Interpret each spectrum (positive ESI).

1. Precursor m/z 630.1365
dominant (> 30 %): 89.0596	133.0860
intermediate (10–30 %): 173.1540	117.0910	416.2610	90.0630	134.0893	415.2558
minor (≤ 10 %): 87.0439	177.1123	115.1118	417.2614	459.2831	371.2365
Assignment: Fragments with one fitting formula: 173.1540 C10H21O2+, 117.0910 C6H13O2+, 115.1118 C7H15O+, 89.0596 C4H9O2+, 87.0439 C4H7O2+. Commonly read as 89.0596 (polyethylene glycol unit), though other structures fit. Formula: undetermined. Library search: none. Eluted at 14.0 min.

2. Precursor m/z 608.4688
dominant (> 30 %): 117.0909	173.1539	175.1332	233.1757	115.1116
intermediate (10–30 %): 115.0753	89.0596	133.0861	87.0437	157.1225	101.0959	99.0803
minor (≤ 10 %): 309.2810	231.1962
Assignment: Fragments with one fitting formula: 173.1539 C10H21O2+, 157.1225 C9H17O2+, 117.0909 C6H13O2+, 115.1116 C7H15O+, 115.0753 C6H11O2+, 101.0959 C6H13O+, 99.0803 C6H11O+, 89.0596 C4H9O2+, 87.0437 C4H7O2+. Commonly read as 89.0596 (polyethylene glycol unit), though other structures fit. Formula: undetermined. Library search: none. Eluted at 12.1 min.

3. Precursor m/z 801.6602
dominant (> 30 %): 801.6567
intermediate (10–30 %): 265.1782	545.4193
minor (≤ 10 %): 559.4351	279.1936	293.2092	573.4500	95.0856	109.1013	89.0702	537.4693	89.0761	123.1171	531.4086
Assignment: Ion formula probably C48H90NaO7+. (p = 0.65). Eluted at 13.3 min.
Peak formulas, by exact mass: m/z 801.6567 C48H90NaO7+ (precursor); m/z 573.4500 C34H62NaO5+; m/z 545.4193 C32H58NaO5+; m/z 293.2092 C16H30NaO3+; m/z 279.1936 C15H28NaO3+; m/z 123.1171 C9H15+; m/z 109.1013 C8H13+; m/z 95.0856 C7H11+

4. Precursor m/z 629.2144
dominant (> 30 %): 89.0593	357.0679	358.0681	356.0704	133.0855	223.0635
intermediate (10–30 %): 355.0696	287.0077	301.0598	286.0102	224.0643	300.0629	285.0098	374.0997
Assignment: Fragments with one fitting formula: 89.0593 C4H9O2+. Commonly read as 89.0593 (polyethylene glycol unit), though other structures fit. Formula: undetermined. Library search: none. Eluted at 13.4 min.

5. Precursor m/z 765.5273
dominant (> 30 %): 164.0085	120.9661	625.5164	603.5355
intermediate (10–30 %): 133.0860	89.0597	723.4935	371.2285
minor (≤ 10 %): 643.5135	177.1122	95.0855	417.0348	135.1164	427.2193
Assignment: Fragments with one fitting formula: 135.1164 C10H15+, 95.0855 C7H11+, 89.0597 C4H9O2+. Commonly read as 89.0597 (polyethylene glycol unit), though other structures fit. Formula: undetermined. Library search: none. Eluted at 12.2 min.

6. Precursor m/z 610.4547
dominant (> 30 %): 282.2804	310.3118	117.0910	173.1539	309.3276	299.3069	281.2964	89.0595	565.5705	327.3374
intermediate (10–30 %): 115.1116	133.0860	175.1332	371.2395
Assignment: Fragments with one fitting formula: 173.1539 C10H21O2+, 117.0910 C6H13O2+, 115.1116 C7H15O+, 89.0595 C4H9O2+. Commonly read as 89.0595 (polyethylene glycol unit), though other structures fit. Formula: undetermined. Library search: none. Eluted at 12.4 min.

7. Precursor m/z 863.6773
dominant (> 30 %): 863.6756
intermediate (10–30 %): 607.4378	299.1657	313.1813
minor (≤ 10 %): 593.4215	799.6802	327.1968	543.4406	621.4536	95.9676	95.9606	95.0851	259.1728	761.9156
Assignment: Ion formula probably C46H96NaO12+. Another ion of the same compound would help confirm this. Eluted at 12.9 min.

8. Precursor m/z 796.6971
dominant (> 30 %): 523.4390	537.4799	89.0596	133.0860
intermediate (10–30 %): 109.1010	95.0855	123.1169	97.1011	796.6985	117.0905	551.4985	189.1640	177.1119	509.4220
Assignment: Fragments with one fitting formula: 123.1169 C9H15+, 109.1010 C8H13+, 97.1011 C7H13+, 95.0855 C7H11+, 89.0596 C4H9O2+. Commonly read as 89.0596 (polyethylene glycol unit), though other structures fit. Formula: undetermined. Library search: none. Eluted at 11.8 min.

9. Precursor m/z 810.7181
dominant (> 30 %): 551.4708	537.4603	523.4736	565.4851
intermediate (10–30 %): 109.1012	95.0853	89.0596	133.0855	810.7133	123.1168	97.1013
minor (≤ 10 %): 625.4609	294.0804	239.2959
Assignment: The ion is C49H96NO7+. Eluted at 11.8 min.

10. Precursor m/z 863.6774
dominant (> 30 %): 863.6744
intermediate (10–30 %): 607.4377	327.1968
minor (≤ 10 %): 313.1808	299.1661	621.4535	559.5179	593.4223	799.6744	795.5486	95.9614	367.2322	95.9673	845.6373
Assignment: Ion formula probably C46H96NaO12+. Another ion of the same compound would help confirm this. Eluted at 11.6 min.

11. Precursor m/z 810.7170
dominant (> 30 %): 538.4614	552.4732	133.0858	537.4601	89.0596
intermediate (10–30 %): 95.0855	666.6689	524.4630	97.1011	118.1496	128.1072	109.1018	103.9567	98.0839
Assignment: Ion formula probably C49H96NO7+. A better scan would help confirm this. (p = 0.79). Eluted at 12.8 min.
Peak formulas, by exact mass: m/z 666.6689 C47H86O+•; m/z 109.1018 C8H13+; m/z 97.1011 C7H13+; m/z 95.0855 C7H11+

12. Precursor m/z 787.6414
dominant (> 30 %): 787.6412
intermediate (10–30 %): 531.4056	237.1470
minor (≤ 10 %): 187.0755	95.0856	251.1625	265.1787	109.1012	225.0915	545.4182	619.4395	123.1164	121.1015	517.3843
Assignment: Fragments with one fitting formula: 123.1164 C9H15+, 121.1015 C9H13+, 109.1012 C8H13+, 95.0856 C7H11+. Formula: undetermined. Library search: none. Eluted at 11.7 min.

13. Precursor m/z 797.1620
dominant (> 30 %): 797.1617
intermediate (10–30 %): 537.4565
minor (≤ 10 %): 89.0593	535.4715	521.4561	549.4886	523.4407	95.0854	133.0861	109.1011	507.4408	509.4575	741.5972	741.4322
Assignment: Fragments with one fitting formula: 109.1011 C8H13+, 95.0854 C7H11+, 89.0593 C4H9O2+. Commonly read as 89.0593 (polyethylene glycol unit), though other structures fit. Formula: undetermined. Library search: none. Eluted at 12.8 min.

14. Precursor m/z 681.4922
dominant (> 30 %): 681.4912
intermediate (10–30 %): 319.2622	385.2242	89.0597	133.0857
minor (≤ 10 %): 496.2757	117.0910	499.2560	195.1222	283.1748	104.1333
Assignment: Fragments with one fitting formula: 117.0910 C6H13O2+, 89.0597 C4H9O2+. Commonly read as 89.0597 (polyethylene glycol unit), though other structures fit. Formula: undetermined. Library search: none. Eluted at 13.9 min.

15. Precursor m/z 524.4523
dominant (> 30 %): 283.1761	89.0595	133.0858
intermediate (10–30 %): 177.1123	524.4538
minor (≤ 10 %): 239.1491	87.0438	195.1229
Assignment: C28H62NO7+; most likely C28H58O7 as [M+NH4]+. No structure assigned. (p = 0.94). Eluted at 11.4 min.
Peak formulas, by exact mass: m/z 524.4538 C28H62NO7+ (precursor); m/z 239.1491 C10H23O6+; m/z 195.1229 C8H19O5+; m/z 87.0438 C4H7O2+
Ranked candidates for C28H58O7 [M+NH4]+: CCCCCCCCCCCCCCCCOCCOCCOCCOCCOCCOCCO: 0.45; CCCCCCCCCCCCCCC(C)OCCOCCOCCOCCOCCOCCO (in silico): 0.04; none of these: 0.51

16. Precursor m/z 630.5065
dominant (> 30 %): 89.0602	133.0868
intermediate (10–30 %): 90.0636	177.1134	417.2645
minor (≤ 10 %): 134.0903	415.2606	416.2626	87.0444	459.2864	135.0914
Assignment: Fragments with one fitting formula: 89.0602 C4H9O2+, 87.0444 C4H7O2+. Commonly read as 89.0602 (polyethylene glycol unit), though other structures fit. Formula: undetermined. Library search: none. Eluted at 13.6 min.

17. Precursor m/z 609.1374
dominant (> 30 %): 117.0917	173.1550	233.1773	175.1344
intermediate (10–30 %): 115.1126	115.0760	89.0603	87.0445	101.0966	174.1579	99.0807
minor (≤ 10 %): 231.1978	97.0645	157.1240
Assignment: Fragments with one fitting formula: 101.0966 C6H13O+, 99.0807 C6H11O+, 97.0645 C6H9O+, 87.0445 C4H7O2+. Formula: undetermined. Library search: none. Eluted at 12.1 min.

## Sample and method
Acquired on: Orbitrap ID-X
Run details: method: Orbitrap ID-X LC-MS/MS; run type: blank
Dataset: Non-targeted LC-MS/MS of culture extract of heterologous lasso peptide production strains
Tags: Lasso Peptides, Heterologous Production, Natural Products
